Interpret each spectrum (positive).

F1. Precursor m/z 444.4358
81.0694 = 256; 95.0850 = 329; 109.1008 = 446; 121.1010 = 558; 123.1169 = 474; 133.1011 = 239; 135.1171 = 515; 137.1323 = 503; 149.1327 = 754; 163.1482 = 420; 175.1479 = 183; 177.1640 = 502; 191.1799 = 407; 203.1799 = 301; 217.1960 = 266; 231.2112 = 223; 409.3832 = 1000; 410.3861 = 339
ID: By mass alone: 149.1327 C11H17+, 135.1171 C10H15+. RT 16.5 min.

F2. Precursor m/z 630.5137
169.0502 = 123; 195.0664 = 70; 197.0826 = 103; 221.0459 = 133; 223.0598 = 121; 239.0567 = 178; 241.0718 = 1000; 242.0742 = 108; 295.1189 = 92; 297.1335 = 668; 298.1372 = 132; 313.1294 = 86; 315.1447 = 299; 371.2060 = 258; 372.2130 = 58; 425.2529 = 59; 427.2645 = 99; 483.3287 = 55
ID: Best ion formula, uncertain: C39H68NO5+. This scan alone may not settle the call. RT 16.6 min.

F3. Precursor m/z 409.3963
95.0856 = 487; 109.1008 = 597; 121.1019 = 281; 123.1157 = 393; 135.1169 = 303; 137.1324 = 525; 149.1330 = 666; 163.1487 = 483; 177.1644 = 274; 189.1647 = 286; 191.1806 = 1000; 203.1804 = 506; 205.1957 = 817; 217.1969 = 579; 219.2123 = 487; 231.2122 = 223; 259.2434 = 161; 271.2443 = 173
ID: By mass alone: 163.1487 C12H19+, 149.1330 C11H17+. RT 16.6 min.

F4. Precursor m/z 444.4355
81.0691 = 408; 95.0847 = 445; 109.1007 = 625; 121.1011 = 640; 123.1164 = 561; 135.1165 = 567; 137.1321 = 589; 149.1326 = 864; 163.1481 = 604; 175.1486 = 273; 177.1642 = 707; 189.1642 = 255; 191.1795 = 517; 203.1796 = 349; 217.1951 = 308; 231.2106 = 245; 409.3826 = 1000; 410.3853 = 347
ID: No annotation. RT 16.5 min.

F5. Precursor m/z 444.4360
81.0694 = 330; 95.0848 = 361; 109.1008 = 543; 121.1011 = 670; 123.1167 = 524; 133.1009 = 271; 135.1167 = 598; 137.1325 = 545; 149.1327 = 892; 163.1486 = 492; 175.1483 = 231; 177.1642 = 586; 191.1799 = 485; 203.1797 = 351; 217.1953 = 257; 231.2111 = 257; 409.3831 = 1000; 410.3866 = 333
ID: By mass alone: 163.1486 C12H19+, 149.1327 C11H17+. RT 16.5 min.

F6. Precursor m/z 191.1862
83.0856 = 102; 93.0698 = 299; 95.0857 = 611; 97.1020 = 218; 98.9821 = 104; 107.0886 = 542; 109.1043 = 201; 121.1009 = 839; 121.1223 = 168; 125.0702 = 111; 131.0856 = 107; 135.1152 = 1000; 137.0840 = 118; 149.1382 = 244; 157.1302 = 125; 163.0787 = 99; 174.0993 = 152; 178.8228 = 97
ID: Mass differences fit C3H6 to 149.1382. By mass alone: 149.1382 C5H17N4O+. RT 16.6 min.

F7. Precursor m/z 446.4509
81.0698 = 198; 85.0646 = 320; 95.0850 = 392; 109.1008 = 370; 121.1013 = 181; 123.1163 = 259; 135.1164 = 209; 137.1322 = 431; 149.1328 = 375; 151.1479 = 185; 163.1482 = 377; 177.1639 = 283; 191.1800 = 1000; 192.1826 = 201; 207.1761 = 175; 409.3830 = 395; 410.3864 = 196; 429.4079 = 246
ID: By mass alone: 149.1328 C11H17+. RT 16.6 min.

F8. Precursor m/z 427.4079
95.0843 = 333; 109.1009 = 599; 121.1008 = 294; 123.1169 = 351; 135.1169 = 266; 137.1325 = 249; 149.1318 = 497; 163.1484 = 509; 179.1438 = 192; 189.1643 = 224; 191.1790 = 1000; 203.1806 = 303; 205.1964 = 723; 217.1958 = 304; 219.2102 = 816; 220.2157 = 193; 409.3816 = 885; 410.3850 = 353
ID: By mass alone: 163.1484 C12H19+. RT 16.5 min.

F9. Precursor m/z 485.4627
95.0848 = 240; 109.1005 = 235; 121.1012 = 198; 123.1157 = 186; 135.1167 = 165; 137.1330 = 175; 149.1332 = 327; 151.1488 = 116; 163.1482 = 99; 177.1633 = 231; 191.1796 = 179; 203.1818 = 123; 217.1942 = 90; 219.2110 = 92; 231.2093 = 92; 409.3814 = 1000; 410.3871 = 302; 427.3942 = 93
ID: By mass alone: 151.1488 C11H19+, 149.1332 C11H17+, 137.1330 C10H17+. RT 16.5 min.

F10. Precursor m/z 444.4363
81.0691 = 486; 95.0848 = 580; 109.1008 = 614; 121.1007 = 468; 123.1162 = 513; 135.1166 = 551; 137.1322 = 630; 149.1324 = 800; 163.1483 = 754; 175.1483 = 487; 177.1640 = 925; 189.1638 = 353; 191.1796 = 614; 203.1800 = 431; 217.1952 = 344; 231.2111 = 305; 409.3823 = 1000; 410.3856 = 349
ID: No annotation. RT 16.5 min.

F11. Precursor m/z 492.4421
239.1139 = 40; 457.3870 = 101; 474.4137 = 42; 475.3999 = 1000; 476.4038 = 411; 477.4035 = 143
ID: Best ion formula, uncertain: C31H58NO3+. This ion alone may not settle the call. RT 16.6 min.

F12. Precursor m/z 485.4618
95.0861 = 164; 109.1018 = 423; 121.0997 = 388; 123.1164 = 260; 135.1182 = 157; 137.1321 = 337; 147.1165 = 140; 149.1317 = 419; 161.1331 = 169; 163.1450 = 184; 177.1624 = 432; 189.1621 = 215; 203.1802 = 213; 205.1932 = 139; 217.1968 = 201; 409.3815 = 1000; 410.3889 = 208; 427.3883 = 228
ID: By mass alone: 135.1182 C10H15+, 109.1018 C8H13+, 95.0861 C7H11+. RT 16.5 min.

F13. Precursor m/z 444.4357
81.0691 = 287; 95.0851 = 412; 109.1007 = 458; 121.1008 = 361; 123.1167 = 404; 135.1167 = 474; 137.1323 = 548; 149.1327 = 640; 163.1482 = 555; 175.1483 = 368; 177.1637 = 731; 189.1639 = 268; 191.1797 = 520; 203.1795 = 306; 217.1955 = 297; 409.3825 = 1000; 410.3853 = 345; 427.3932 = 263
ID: By mass alone: 149.1327 C11H17+. RT 16.5 min.

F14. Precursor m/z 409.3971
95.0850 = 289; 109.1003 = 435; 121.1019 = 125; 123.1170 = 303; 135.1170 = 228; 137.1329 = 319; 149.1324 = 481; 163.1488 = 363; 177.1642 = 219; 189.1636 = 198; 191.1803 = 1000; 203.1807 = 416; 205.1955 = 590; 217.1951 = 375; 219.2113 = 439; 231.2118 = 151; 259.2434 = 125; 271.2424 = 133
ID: By mass alone: 163.1488 C12H19+, 137.1329 C10H17+. RT 16.6 min.

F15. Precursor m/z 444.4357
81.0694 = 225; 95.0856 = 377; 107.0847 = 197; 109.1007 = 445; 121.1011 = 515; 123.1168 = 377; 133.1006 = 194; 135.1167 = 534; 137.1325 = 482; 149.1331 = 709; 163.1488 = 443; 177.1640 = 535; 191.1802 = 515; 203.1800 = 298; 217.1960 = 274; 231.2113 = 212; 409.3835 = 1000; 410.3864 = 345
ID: By mass alone: 163.1488 C12H19+, 149.1331 C11H17+. RT 16.6 min.

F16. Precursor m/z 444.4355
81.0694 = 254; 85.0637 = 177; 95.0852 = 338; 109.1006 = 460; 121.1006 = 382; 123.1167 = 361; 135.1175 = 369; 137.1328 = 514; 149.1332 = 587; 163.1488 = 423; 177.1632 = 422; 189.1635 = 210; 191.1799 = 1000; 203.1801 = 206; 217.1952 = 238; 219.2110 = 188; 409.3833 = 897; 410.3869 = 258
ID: By mass alone: 163.1488 C12H19+, 149.1332 C11H17+, 137.1328 C10H17+, 135.1175 C10H15+. RT 16.6 min.

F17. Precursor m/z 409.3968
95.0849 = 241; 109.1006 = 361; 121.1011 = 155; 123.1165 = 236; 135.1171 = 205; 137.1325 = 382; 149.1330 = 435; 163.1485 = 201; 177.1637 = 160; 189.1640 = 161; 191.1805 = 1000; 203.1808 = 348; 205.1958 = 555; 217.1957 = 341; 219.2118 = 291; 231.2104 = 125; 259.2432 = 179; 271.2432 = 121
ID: By mass alone: 163.1485 C12H19+, 149.1330 C11H17+, 135.1171 C10H15+. RT 16.7 min.

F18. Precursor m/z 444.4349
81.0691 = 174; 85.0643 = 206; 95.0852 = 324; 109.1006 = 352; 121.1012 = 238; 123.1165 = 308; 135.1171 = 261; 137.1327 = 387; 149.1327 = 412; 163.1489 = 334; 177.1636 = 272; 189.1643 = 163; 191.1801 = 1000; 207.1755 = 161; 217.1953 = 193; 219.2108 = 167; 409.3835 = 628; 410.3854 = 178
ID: By mass alone: 163.1489 C12H19+, 149.1327 C11H17+, 137.1327 C10H17+, 135.1171 C10H15+. RT 16.6 min.

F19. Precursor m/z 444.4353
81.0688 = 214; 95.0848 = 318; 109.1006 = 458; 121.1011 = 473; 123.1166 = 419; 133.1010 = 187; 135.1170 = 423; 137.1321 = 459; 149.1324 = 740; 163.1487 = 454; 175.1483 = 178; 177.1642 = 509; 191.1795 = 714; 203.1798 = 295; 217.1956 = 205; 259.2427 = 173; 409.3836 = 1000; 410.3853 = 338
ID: By mass alone: 163.1487 C12H19+. RT 16.6 min.

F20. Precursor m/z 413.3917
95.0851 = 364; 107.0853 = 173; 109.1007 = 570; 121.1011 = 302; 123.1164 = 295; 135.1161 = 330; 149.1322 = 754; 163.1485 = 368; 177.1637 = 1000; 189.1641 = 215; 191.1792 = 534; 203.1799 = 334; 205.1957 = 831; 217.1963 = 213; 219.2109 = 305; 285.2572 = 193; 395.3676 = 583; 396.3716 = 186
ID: Tentative formulas, best first: C28H49N2+ 0.12. By mass alone: 163.1485 C12H19+. RT 16.5 min.

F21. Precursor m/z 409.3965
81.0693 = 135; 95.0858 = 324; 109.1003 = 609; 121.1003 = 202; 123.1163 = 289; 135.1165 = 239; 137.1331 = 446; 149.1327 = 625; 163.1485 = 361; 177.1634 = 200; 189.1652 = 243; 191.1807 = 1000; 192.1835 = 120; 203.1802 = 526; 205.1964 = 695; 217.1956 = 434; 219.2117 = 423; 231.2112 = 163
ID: By mass alone: 163.1485 C12H19+, 149.1327 C11H17+, 137.1331 C10H17+. RT 16.6 min.

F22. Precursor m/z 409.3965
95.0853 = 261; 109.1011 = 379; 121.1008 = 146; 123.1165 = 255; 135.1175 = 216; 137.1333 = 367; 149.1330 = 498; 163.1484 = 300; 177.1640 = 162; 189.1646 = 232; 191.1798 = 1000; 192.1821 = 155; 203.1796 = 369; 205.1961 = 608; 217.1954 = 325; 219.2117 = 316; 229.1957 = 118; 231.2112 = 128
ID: By mass alone: 163.1484 C12H19+, 149.1330 C11H17+, 137.1333 C10H17+, 135.1175 C10H15+. RT 16.7 min.

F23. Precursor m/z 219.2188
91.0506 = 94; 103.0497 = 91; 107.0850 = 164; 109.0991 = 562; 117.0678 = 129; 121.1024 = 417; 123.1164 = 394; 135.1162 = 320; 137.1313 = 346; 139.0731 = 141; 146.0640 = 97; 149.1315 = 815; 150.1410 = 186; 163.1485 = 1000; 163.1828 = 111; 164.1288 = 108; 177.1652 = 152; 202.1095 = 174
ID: Not annotated. RT 16.6 min.

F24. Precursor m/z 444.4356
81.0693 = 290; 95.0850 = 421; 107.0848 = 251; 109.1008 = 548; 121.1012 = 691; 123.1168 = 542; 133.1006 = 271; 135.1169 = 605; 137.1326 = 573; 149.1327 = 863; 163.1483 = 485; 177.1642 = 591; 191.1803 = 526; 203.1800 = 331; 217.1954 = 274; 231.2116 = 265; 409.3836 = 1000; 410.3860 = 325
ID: By mass alone: 149.1327 C11H17+. RT 16.5 min.

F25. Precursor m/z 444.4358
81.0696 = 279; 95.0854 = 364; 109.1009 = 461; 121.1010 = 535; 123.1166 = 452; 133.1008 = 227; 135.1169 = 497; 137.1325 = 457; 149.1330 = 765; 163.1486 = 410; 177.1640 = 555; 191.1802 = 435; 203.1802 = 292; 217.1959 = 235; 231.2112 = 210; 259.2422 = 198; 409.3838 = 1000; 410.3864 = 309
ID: By mass alone: 163.1486 C12H19+, 149.1330 C11H17+. RT 16.5 min.

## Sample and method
Source given for the study: eudicotyledons
Mass spectrometer: Maxis II q-TOF
Preparation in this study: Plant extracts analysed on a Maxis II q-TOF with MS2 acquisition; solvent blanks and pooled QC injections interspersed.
Study: Various plant parts
Tags: Euphorbia, LC-MS
Repository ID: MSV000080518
